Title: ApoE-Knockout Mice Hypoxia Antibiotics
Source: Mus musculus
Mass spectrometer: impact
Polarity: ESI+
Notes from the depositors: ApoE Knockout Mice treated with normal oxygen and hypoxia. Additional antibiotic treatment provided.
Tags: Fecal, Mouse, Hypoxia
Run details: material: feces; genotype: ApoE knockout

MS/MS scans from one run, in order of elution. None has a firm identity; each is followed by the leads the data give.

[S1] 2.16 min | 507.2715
119.085 17 C9H11+
126.022 47 C2H8NO3S+
144.103 19
162.114 19
175.148 21 C13H19+
185.134 33
203.140 36 C9H19N2O3+
221.153 58 C14H21O2+
331.188 73 C20H27O4+
332.193 15
381.273 19 C21H37N2O4+
382.257 100 C21H36NO5+
383.260 23
507.272 80 C23H43N2O8S+ precursor
Call: Best ion formula, uncertain: C23H43N2O8S+.

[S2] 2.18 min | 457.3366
86.096 45 C5H12N+
107.086 10 C8H11+
116.070 10 C5H10NO2+
118.085 11 C5H12NO2+
159.117 11 C12H15+
165.089 30 C8H11N3O+•
185.165 96 C10H21N2O+
199.180 100 C11H23N2O+
200.183 21
213.160 30 C11H21N2O2+
214.109 15 C13H14N2O+•
227.173 50
231.169 28
245.184 16
Call: Ion C23H45N4O5+, likely [M+H]+ of C23H44N4O5; structure open.

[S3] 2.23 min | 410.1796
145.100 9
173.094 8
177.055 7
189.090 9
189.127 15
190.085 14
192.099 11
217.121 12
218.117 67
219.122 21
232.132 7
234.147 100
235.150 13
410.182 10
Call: Best ion formula, uncertain: C20H28NO8+. This scan alone may not settle the call.

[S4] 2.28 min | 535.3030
85.027 11 C4H5O2+
106.065 19 C7H8N+
121.102 16 C9H13+
126.022 37 C2H8NO3S+
144.102 25 C7H14NO2+
147.118 12
160.042 34 C6H10NO2S+
231.174 13 C16H23O+
249.184 42 C16H25O2+
409.307 16 C23H41N2O4+
410.288 100
411.292 16
462.267 12
535.303 78 C25H47N2O8S+ precursor
Call: Ion C25H47N2O8S+, likely [M+H]+ of C25H46N2O8S; structure open.
Ranked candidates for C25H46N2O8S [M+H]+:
  C[N+](C)(C)CC(CC(=O)[O-])OC(=O)CCCCCCCC=CCCCCCC(=O)NCCS(=O)(=O)O (in silico): 21%
  not listed: 79%

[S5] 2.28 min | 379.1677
126.021 2
173.084 2
174.090 6
175.095 2
188.108 10
201.114 5
202.123 100 C13H16NO+
203.125 11
204.129 3
206.063 2
216.138 15 C14H18NO+
217.143 3
234.093 6
286.235 3
Call: Ion C19H27N2O4S+, likely [M+H]+ of C19H26N2O4S; structure open. This scan alone may not settle the call.

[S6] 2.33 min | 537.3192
109.100 25 C8H13+
126.022 78 C2H8NO3S+
135.117 29 C10H15+
147.115 18
161.090 23
161.133 18 C12H17+
205.193 18
214.122 24 C14H16NO+
287.221 44 C16H31O4+
358.202 24
411.321 18 C23H43N2O4+
412.305 91 C23H42NO5+
413.306 29
537.318 100 C25H49N2O8S+ precursor
Call: Ion C25H49N2O8S+, likely [M+H]+ of C25H48N2O8S; structure open. This scan alone may not settle the call.
Ranked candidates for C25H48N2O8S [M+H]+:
  C[N+](C)(C)CC(CC(=O)[O-])OC(=O)CCCCCCCCCCCCCCC(=O)NCCS(=O)(=O)O (in silico): 18%
  not listed: 82%

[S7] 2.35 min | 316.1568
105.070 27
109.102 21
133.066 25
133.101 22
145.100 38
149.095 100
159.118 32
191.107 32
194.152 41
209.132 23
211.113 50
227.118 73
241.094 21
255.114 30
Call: Best ion formula, uncertain: C15H26NO4S+. This scan alone may not settle the call.

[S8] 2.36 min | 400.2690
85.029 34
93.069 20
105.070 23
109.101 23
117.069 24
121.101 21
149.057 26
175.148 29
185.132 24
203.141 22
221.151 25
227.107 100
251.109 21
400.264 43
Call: Best ion formula, uncertain: C21H38NO6+. This scan alone may not settle the call.

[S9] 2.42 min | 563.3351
85.029 17 C4H5O2+
121.101 17 C9H13+
126.022 34 C2H8NO3S+
135.116 12 C10H15+
144.103 20
162.111 10
277.216 26 C18H29O2+
278.221 9
379.246 8 C22H35O5+
384.220 12 C20H34NO4S+
437.336 23 C25H45N2O4+
438.321 89 C25H44NO5+
439.322 24
563.334 100 C27H51N2O8S+ precursor
Call: Best ion formula, uncertain: C27H51N2O8S+.
Ranked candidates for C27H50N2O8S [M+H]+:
  C[N+](C)(C)CC(CC(=O)[O-])OC(=O)CCCCCCCC=CCCCCCCCC(=O)NCCS(=O)(=O)O (in silico): 18%
  not listed: 82%

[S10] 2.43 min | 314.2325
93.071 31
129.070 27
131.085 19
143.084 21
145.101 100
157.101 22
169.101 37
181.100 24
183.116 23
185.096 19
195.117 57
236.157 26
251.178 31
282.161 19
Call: The ion is C17H32NO4+. This scan alone may not settle the call.

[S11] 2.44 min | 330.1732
119.085 5 C9H11+
127.021 4 C6H7OS+
139.022 12 C7H7OS+
141.128 6 C9H17O+
198.130 5 C11H20NS+
208.170 38 C13H22NO+
209.153 6 C13H21O2+
224.146 4 C13H22NS+
225.131 100 C13H21OS+
226.133 14
226.179 6 C13H24NO2+
227.127 6 C12H19O4+
228.047 6
270.152 4 C14H24NO2S+ (loss of C2H4O2)
Call: Best ion formula, uncertain: C16H28NO4S+. This scan alone may not settle the call.

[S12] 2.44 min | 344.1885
91.055 20 C7H7+
93.070 15 C7H9+
95.086 16 C7H11+
105.070 17 C8H9+
107.085 19 C8H11+
139.021 17 C7H7OS+
222.185 49 C14H24NO+
237.130 36 C14H21OS+
237.166 19 C15H25S+
239.146 100 C14H23OS+
240.150 18
280.174 19 C16H26NOS+ (loss of CH2O2 + H2O)
301.178 15
344.185 18 C17H30NO4S+ precursor
Call: Best ion formula, uncertain: C17H30NO4S+.

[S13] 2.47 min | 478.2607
126.022 72 C2H8NO3S+
133.100 35 C10H13+
147.117 46 C11H15+
159.117 30 C12H15+
171.117 40 C13H15+
173.132 25 C13H17+
185.133 39 C14H17+
199.147 38 C15H19+
217.159 29 C15H21O+
255.211 100 C19H27+
256.213 38
301.215 36 C20H29O2+
302.219 28
353.246 61 C24H33O2+
Call: Best ion formula, uncertain: C26H40NO5S+.

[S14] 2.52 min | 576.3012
84.043 10
98.061 15 C5H8NO+
108.045 11
126.054 57 C6H8NO2+
127.041 13 C9H5N+•
127.061 10
138.055 66 C7H8NO2+
139.059 11
144.066 100 C6H10NO3+
160.042 13
168.066 19 C8H10NO3+
186.076 75 C8H12NO4+
187.079 8
204.087 32 C8H14NO5+
Call: Best ion formula, uncertain: C27H46NO12+.

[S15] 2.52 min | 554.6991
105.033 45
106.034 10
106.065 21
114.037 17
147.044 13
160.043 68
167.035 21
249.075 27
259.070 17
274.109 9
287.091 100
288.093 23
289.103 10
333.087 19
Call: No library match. No confident formula. Low-mass fragments fit 106.065 C7H8N+.
